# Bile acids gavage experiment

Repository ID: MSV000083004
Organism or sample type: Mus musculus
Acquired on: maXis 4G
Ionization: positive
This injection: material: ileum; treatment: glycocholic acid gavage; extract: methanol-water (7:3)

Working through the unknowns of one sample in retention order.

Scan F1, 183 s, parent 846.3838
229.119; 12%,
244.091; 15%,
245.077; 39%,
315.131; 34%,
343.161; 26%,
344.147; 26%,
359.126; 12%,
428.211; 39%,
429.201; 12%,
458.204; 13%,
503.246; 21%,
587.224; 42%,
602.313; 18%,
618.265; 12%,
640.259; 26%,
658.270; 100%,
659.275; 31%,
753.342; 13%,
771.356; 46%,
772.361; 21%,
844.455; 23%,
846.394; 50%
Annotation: Ion formula probably C34H56N9O16+. Confidence 0.65.
Peak formulas, by exact mass: 587.224 = C18H35N8O14+; 753.342 = C32H49N8O13+ (loss of C2H7NO3); 771.356 = C32H51N8O14+ (loss of C2H5NO2)

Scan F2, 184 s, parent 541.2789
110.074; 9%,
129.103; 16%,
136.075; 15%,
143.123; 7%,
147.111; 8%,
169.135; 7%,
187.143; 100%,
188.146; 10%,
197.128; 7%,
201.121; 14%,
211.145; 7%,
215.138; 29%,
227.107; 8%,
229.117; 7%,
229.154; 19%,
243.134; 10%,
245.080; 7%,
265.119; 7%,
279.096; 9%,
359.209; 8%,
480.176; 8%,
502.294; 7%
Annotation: Low-mass fragments fit 169.135 C9H17N2O+, 129.103 C6H13N2O+. Formula: undetermined. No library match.

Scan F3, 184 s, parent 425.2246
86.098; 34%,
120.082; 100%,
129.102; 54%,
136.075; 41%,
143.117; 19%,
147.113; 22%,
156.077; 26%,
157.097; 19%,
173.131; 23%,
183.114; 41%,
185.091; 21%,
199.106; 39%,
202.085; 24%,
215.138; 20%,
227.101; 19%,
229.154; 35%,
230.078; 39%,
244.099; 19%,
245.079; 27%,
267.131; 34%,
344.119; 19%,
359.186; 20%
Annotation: Low-mass fragments fit 147.113 C6H15N2O2+, 120.082 C8H10N+. Commonly read as 120.082 (phenylalanine immonium), though other structures fit. Formula: undetermined. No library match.

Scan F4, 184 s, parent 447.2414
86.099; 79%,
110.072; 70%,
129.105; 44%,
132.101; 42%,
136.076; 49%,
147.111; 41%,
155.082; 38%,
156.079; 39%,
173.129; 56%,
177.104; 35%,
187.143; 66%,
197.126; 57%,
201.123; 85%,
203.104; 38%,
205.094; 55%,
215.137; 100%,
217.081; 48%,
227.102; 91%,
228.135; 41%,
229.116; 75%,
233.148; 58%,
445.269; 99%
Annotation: Formula: undetermined. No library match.

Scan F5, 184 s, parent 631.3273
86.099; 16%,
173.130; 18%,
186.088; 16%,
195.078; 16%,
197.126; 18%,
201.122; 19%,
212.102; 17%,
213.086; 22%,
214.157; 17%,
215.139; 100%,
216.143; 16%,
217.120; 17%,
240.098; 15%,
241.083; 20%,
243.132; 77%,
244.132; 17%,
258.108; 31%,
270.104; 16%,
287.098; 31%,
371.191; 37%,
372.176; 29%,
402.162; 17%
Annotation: Ion formula probably C27H47N6O11+. Confidence 0.54.
Peak formulas, by exact mass: 186.088 = C7H12N3O3+; 195.078 = C12H9N3+•; 197.126 = C8H15N5O+•; 212.102 = C9H14N3O3+; 213.086 = C9H13N2O4+; 215.139 = C10H19N2O3+; 240.098 = C10H14N3O4+; 243.132 = C9H17N5O3+•; 258.108 = C10H16N3O5+; 270.104 = C6H16N5O7+; 372.176 = C16H26N3O7+; 402.162 = C15H24N5O8+

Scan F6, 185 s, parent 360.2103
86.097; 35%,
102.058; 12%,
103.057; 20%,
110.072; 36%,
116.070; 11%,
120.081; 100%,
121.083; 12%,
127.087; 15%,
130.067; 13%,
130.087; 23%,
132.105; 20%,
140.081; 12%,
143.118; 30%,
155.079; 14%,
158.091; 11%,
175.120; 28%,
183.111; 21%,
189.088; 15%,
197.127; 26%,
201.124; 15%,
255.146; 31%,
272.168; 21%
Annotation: Ion C16H30N3O6+, likely [M+H]+ of C16H29N3O6; structure open. A better scan would help confirm this. Confidence 0.86.
Peak formulas, by exact mass: 86.097 = C5H12N+; 116.070 = C5H10NO2+; 120.081 = C8H10N+; 127.087 = C6H11N2O+; 130.087 = C6H12NO2+; 140.081 = C6H10N3O+; 143.118 = C7H15N2O+; 201.124 = C9H17N2O3+; 255.146 = C13H21NO4+•

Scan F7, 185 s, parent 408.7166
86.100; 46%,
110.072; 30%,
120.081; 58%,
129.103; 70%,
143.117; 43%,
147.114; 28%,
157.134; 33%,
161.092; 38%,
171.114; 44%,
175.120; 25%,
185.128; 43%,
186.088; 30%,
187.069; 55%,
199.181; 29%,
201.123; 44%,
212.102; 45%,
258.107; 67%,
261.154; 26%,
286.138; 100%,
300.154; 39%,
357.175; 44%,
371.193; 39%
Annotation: Low-mass fragments fit 157.134 C8H17N2O+, 129.103 C6H13N2O+, 120.081 C8H10N+. Commonly read as 120.081 (phenylalanine immonium), though other structures fit. Formula: undetermined. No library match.

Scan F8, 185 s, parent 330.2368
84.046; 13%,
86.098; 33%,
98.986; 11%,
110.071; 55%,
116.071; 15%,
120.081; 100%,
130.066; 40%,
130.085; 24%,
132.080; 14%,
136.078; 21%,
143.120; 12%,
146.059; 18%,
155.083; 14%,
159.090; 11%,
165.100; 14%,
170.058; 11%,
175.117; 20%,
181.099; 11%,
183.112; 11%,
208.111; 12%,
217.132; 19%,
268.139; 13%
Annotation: Low-mass fragments fit 120.081 C8H10N+, 116.071 C5H10NO2+. Commonly read as 120.081 (phenylalanine immonium), though other structures fit. Formula: undetermined. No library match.

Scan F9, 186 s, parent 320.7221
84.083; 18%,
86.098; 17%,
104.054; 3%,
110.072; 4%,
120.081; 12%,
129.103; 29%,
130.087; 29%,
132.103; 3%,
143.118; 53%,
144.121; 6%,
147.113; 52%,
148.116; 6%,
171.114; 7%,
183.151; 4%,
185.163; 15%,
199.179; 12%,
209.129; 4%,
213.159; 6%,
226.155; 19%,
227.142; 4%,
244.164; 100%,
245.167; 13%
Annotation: Low-mass fragments fit 120.081 C8H10N+. Formula: undetermined. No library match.

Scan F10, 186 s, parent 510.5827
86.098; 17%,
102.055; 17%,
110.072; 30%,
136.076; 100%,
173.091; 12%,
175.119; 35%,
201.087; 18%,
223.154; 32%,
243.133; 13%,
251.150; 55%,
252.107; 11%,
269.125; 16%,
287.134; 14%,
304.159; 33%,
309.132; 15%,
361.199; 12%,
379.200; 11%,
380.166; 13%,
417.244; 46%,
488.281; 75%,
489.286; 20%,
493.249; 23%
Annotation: Low-mass fragments fit 136.076 C8H10NO+, 102.055 C4H8NO2+. Commonly read as 136.076 (tyrosine immonium), though other structures fit. Formula: undetermined. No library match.

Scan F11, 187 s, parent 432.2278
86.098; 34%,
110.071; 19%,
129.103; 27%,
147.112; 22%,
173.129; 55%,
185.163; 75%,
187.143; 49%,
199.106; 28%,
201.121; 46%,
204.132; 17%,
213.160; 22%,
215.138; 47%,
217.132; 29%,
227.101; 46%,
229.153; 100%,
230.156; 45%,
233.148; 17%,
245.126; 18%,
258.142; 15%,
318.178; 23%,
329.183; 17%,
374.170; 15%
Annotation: Low-mass fragments fit 147.112 C6H15N2O2+. Formula: undetermined. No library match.

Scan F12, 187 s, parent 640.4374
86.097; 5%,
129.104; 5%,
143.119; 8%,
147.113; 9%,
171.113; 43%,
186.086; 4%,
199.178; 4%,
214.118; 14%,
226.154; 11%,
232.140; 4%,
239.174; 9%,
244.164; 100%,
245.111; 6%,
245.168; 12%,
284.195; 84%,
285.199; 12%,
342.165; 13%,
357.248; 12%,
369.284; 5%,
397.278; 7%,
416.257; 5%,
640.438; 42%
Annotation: Ion C31H58N7O7+, likely [M+H]+ of C31H57N7O7; structure open. Confidence 0.87.
Peak formulas, by exact mass: 86.097 = C5H12N+; 143.119 = C7H15N2O+; 147.113 = C6H15N2O2+; 171.113 = C8H15N2O2+; 186.086 = C7H12N3O3+; 214.118 = C9H16N3O3+; 232.140 = C8H18N5O3+; 357.248 = C17H33N4O4+; 397.278 = C15H37N6O6+; 640.438 = C31H58N7O7+ precursor

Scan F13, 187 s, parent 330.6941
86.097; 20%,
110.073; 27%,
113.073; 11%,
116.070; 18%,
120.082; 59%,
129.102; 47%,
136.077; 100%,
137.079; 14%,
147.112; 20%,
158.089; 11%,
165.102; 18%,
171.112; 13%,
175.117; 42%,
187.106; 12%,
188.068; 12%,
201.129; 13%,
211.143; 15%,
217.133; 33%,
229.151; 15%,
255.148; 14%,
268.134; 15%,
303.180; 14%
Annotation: Low-mass fragments fit 116.070 C5H10NO2+, 86.097 C5H12N+. Commonly read as 86.097 (leucine or isoleucine immonium), though other structures fit. Formula: undetermined. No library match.

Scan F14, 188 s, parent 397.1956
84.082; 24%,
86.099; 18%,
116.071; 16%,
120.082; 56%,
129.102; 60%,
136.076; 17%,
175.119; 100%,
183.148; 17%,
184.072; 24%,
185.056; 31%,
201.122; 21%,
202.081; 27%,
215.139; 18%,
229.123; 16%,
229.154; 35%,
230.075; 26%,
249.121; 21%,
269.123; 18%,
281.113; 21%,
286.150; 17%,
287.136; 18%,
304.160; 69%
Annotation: Low-mass fragments fit 136.076 C8H10NO+, 116.071 C5H10NO2+. Commonly read as 136.076 (tyrosine immonium), though other structures fit. Formula: undetermined. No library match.

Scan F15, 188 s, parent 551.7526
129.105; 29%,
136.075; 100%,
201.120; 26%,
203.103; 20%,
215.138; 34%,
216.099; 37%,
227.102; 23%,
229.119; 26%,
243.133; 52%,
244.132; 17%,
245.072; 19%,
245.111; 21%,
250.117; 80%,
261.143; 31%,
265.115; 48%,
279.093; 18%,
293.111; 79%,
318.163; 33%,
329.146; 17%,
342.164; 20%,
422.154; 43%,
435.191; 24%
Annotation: Formula: undetermined. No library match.

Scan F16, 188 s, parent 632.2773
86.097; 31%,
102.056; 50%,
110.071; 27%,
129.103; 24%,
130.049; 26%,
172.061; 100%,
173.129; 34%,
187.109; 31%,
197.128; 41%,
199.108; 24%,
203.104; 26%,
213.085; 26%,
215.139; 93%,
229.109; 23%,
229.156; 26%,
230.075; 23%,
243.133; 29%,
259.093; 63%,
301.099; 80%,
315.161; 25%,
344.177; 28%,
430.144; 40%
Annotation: Low-mass fragments fit 102.056 C4H8NO2+, 86.097 C5H12N+. Formula: undetermined. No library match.

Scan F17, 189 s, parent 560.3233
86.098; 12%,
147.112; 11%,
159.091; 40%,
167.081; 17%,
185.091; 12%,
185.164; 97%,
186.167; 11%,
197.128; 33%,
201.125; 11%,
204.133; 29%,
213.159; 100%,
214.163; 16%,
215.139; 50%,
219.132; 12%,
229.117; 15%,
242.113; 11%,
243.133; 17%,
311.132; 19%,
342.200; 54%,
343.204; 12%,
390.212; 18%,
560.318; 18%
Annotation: Ion formula probably C25H46N5O9+. The call may need more than this one scan. Confidence 0.63.
Peak formulas, by exact mass: 147.112 = C6H15N2O2+; 159.091 = C10H11N2+; 167.081 = C8H11N2O2+; 185.091 = C8H13N2O3+; 185.164 = C10H21N2O+; 197.128 = C10H17N2O2+; 201.125 = C12H15N3+•; 204.133 = C8H18N3O3+; 213.159 = C11H21N2O2+; 215.139 = C10H19N2O3+; 242.113 = C10H16N3O4+; 390.212 = C18H32NO8+

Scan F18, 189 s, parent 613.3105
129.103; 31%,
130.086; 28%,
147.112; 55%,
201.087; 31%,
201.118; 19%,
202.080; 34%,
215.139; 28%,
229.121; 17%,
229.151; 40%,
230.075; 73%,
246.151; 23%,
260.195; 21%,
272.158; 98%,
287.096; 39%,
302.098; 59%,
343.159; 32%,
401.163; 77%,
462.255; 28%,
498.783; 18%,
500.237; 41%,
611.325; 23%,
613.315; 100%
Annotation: Low-mass fragments fit 147.112 C6H15N2O2+. Formula: undetermined. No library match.

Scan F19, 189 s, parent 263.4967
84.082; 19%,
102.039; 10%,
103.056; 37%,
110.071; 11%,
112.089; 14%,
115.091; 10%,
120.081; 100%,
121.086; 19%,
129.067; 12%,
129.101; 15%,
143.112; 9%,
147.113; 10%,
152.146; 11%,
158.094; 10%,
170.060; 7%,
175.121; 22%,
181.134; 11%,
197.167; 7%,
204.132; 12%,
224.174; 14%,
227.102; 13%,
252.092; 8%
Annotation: Formula: undetermined. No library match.

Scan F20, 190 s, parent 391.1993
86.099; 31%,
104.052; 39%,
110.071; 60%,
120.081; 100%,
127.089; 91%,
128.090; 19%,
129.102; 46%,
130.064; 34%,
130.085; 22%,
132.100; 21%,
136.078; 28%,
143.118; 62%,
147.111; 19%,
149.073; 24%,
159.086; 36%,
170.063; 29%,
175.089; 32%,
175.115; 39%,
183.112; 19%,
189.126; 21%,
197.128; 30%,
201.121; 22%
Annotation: Low-mass fragments fit 130.064 C9H8N+, 120.081 C8H10N+. Commonly read as 130.064 (indole methylene), 120.081 (phenylalanine immonium), though other structures fit. Formula: undetermined. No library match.

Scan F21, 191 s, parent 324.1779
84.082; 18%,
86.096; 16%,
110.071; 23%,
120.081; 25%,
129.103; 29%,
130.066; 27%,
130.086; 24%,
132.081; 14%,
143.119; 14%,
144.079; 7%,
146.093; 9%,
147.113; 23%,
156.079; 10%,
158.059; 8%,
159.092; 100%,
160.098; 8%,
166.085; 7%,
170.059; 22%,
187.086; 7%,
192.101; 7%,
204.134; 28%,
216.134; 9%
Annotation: Low-mass fragments fit 159.092 C10H11N2+, 132.081 C9H10N+, 130.066 C9H8N+, 129.103 C6H13N2O+, 120.081 C8H10N+, 86.096 C5H12N+. Commonly read as 159.092 (tryptophan immonium), 130.066 (indole methylene), 120.081 (phenylalanine immonium), though other structures fit. Formula: undetermined. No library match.

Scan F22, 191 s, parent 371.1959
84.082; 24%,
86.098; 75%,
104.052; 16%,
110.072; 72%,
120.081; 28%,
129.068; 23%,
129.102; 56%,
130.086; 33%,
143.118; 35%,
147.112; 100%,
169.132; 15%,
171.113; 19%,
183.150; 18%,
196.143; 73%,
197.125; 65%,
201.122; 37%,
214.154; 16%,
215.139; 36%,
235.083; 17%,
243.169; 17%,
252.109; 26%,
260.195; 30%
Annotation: Low-mass fragments fit 147.112 C6H15N2O2+, 120.081 C8H10N+. Commonly read as 120.081 (phenylalanine immonium), though other structures fit. Formula: undetermined. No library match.
